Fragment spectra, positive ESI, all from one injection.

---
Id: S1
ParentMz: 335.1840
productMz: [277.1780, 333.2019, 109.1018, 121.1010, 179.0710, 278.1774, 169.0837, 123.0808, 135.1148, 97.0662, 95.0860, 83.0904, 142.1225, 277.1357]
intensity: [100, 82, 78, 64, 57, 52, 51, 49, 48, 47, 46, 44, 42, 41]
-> Tentative composition C19H27O5+. RT 582 s.

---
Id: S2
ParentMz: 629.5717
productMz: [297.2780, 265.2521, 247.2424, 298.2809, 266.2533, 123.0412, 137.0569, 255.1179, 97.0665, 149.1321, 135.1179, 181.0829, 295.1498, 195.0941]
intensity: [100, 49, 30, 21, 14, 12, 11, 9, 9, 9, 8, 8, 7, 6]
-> By mass alone: 149.1321 C11H17+. Tentative formulas, best first: C38H77O6+ (score 0.16, explains 46%). RT 488 s.

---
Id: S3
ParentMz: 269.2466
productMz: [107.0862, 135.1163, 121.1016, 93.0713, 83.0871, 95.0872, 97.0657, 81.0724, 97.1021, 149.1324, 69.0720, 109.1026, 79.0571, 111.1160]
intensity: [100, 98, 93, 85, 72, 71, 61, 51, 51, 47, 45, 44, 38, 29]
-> By mass alone: 111.1160 C8H15+. RT 444 s.

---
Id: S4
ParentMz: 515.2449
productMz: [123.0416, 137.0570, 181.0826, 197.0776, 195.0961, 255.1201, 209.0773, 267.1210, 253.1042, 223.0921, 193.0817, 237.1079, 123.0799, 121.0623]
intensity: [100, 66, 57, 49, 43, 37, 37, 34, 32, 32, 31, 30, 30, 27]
ann: [null, null, "C6H9N6O+", "C6H9N6O2+", null, "C9H15N6O3+", null, null, "C9H13N6O3+", "C7H15N2O6+", "C6H13N2O5+", null, "C8H11O+", "C6H7N3+•"]
-> Tentative composition C21H35N6O9+. This spectrum alone may not be enough to confirm it. RT 584 s.

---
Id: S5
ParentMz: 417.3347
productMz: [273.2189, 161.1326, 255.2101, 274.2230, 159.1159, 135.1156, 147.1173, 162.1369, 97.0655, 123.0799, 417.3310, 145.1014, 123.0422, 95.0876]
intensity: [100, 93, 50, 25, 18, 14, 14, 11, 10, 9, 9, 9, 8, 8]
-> By mass alone: 161.1326 C12H17+, 159.1159 C12H15+, 145.1014 C11H13+. RT 518 s.

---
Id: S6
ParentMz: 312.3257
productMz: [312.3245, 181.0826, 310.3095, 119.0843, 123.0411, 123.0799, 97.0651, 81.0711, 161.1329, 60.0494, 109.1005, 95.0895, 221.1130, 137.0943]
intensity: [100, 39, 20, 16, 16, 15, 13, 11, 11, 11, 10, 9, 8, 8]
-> Tentative composition C20H42NO+. This scan alone may not settle the call. RT 633 s.

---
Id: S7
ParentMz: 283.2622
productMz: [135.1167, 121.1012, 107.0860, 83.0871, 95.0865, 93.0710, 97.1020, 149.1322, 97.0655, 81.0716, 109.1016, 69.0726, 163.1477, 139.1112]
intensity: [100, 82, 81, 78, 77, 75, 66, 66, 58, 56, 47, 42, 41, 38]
ann: ["C10H15+", "C9H13+", "C8H11+", null, null, null, null, "C11H17+", "C6H9O+", null, "C8H13+", null, null, "C9H15O+"]
-> Composition C18H35O2+; not identified further. This scan alone may not settle the call. RT 428 s.

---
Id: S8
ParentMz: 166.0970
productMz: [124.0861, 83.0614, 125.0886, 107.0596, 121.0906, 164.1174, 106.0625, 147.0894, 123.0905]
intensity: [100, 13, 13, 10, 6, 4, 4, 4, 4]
ann: ["C6H10N3+ loss of C2H2O", null, null, "C6H7N2+ loss of C2H5NO", null, null, null, null, null]
-> C8H12N3O+; most likely C8H11N3O as [M+H]+. No structure assigned. This scan alone may not settle the call. RT 725 s.

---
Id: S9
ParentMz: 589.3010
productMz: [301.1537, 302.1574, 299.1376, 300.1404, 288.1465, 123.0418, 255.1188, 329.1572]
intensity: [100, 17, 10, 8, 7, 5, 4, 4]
ann: ["C17H21N2O3+", null, "C17H19N2O3+", null, null, null, null, null]
-> C33H41N4O6+; most likely C33H40N4O6 as [M+H]+. No structure assigned. This scan alone may not settle the call. RT 542 s.
Candidates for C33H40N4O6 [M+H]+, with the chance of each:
  CCC1=C(C)C(=Cc2[nH]c(Cc3[nH]c(C=C4NC(=O)C(CC)=C4C)c(C)c3CCC(=O)O)c(CCC(=O)O)c2C)NC1=O, p=0.18
  CCC1=C(C)C(=Cc2[nH]c(Cc3[nH]c(C=C4NC(=O)C(C)=C4CC)c(C)c3CCC(=O)O)c(CCC(=O)O)c2C)NC1=O, p=0.14
  CCC1=C(C)C(=O)N=C1Cc1[nH]c(Cc2[nH]c(CC3=NC(=O)C(C)=C3CC)c(C)c2CCC(=O)O)c(CCC(=O)O)c1C, p=0.05
  CCC1=C(C)C(=O)NC1=Cc1[nH]c(Cc2[nH]c(CC3=NC(=O)C(C)=C3CC)c(CCC(=O)O)c2C)c(C)c1CCC(=O)O, p=0.03
  none of these, p=0.60

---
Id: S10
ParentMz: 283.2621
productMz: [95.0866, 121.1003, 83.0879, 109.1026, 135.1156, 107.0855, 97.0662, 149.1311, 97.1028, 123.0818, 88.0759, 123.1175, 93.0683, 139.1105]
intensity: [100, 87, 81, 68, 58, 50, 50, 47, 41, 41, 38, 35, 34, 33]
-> Composition C18H35O2+; not identified further. This scan alone may not settle the call. RT 508 s.

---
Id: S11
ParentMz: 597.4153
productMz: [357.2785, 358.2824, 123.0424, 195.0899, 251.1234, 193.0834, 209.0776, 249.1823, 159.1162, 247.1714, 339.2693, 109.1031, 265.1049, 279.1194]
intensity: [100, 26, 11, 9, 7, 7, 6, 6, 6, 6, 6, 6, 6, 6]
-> By mass alone: 159.1162 C12H15+. RT 460 s.

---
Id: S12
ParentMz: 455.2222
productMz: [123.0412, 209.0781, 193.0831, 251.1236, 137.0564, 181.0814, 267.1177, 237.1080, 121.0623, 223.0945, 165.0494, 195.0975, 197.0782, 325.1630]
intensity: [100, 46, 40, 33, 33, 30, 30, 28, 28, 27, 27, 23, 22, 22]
ann: ["C5H8NaO2+", "C9H14NaO4+", "C9H14NaO3+", "C12H20NaO4+", "C6H10NaO2+", null, null, "C11H18NaO4+", "C6H10NaO+", "C10H16NaO4+", null, null, "C8H14NaO4+", null]
-> Tentative composition C21H36NaO9+. This scan alone may not settle the call. RT 672 s.

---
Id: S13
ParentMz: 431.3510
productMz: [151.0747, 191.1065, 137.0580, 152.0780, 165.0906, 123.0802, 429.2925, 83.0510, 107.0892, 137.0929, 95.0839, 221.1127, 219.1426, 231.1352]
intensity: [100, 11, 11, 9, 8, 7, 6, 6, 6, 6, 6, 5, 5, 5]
ann: ["C9H11O2+", "C12H15O2+", null, null, "C10H13O2+", "C8H11O+", null, null, null, null, null, null, null, null]
-> C28H47O3+; most likely C28H46O3 as [M+H]+. No structure assigned. Class: Prenol lipids. This scan alone may not settle the call. RT 450 s.
Candidates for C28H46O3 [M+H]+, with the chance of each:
  Cc1c(O)cc2c(c1C)OC(C)(C(=O)CCC(C)CCCC(C)CCCC(C)C)CC2 (in silico), p=0.07
  Cc1c(O)cc2c(c1C)OC(C)(CCCC(C)CCCC(C)CCCC(C)C)CC2=O, p=0.04
  none of these, p=0.89

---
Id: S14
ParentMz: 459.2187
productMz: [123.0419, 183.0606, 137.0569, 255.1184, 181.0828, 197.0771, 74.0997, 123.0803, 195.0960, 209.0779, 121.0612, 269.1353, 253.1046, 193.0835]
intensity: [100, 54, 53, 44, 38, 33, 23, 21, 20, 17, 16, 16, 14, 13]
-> By mass alone: 123.0803 C8H11O+. RT 657 s.

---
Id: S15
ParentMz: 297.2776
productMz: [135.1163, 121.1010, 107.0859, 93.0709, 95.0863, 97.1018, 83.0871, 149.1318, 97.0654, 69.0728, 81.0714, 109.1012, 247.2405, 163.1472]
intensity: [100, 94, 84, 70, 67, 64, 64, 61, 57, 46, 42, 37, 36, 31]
ann: ["C10H15+", "C9H13+", "C8H11+", null, "C7H11+", "C7H13+", null, "C11H17+", "C6H9O+", null, null, "C8H13+", "C18H31+ loss of CH6O2", "C12H19+"]
-> C19H37O2+; most likely C19H36O2 as [M+H]+. No structure assigned. Class: Fatty Acyls. RT 485 s.

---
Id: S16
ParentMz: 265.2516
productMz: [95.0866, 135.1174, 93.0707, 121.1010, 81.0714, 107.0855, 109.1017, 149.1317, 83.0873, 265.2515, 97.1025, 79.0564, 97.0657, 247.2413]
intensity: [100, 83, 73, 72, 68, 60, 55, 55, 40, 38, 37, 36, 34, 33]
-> Composition C18H33O+; not identified further. This ion alone may not settle the call. RT 428 s.

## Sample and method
Source: Homo sapiens
Acquired on: maXis
Study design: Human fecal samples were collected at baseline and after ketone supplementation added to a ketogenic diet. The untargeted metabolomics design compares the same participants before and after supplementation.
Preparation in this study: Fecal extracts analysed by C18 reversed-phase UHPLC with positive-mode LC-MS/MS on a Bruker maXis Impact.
Treatment: ketone supplementation with ketogenic diet
Material: feces
Time: post supplementation
Method: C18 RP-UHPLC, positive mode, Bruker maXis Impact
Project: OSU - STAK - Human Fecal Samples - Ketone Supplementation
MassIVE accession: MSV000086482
